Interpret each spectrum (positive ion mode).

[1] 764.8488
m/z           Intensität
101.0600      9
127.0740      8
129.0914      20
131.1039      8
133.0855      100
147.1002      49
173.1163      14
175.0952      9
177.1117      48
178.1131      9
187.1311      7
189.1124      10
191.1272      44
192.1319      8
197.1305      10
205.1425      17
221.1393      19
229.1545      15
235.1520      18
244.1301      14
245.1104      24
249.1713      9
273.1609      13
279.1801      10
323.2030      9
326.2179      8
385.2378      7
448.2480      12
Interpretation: Low-mass fragments fit 129.0914 C7H13O2+, 101.0600 C5H9O2+. No confident formula. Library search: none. Retention 435 s.

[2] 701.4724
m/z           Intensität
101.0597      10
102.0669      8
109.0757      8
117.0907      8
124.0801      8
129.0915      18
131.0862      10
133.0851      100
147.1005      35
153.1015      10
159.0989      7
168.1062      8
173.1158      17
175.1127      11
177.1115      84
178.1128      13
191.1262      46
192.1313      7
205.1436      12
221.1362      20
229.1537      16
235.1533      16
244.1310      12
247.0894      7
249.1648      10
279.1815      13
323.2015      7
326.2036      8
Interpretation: Low-mass fragments fit 109.0757 C6H9N2+, 101.0597 C5H9O2+. No confident formula. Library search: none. Retention 431 s.

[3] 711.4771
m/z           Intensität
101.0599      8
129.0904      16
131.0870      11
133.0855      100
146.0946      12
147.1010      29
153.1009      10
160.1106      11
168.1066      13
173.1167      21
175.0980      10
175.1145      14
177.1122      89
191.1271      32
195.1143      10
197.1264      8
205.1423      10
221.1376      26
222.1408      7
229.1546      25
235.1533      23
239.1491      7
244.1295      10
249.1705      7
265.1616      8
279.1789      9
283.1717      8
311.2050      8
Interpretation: Low-mass fragments fit 160.1106 C11H14N+, 101.0599 C5H9O2+. No confident formula. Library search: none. Retention 420 s.

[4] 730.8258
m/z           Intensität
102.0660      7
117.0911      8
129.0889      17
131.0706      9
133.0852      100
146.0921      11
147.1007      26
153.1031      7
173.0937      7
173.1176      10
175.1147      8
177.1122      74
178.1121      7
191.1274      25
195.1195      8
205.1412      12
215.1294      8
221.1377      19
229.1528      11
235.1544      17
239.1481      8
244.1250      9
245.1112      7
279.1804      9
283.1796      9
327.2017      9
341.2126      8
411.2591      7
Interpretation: Low-mass fragments fit 131.0706 C6H11O3+, 117.0911 C6H13O2+. No confident formula. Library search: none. Retention 428 s.

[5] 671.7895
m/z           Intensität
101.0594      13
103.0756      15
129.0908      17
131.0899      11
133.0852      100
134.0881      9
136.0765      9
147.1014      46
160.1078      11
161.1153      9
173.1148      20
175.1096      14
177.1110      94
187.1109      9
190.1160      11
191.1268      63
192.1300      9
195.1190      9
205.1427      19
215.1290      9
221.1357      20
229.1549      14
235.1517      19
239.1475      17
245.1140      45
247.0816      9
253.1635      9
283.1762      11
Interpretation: Low-mass fragments fit 147.1014 C7H15O3+, 129.0908 C7H13O2+, 103.0756 C5H11O2+. No confident formula. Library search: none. Retention 432 s.

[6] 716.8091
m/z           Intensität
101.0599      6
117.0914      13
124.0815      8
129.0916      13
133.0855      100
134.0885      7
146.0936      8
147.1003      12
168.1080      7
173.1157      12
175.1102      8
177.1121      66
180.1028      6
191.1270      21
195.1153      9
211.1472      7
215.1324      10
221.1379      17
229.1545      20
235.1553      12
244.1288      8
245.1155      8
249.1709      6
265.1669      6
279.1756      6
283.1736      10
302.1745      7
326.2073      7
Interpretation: Low-mass fragments fit 117.0914 C6H13O2+, 101.0599 C5H9O2+. No confident formula. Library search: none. Retention 402 s.

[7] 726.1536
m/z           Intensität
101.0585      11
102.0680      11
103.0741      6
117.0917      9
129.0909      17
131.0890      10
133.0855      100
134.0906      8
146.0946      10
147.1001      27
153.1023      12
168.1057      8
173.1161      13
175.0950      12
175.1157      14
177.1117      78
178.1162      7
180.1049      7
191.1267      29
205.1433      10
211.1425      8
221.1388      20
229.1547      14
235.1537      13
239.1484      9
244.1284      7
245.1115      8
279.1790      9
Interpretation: Low-mass fragments fit 153.1023 C8H13N2O+, 129.0909 C7H13O2+. No confident formula. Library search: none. Retention 420 s.

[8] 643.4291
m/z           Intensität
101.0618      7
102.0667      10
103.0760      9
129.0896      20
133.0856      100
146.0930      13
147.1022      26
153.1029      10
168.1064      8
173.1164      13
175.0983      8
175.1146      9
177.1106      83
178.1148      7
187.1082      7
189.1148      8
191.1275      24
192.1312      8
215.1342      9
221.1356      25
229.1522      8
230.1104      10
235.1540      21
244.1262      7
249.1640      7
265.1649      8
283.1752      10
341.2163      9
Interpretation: Low-mass fragments fit 133.0856 C6H13O3+. Often a marker: 133.0856 (polyethylene glycol unit); isomers are possible. No confident formula. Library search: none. Retention 404 s.

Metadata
Organism or sample type: Staphylococcus aureus
Instrument: maXis
Preparation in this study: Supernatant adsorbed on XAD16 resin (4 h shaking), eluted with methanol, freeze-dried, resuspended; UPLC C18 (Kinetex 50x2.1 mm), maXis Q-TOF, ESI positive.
Run details: strain: JE2; setting: anaerobic culture; medium: BHI liquid medium; treatment: monoculture; material: culture supernatant XAD16 extract; method: C18 reversed phase, ESI positive, maXis Q-TOF
Dataset: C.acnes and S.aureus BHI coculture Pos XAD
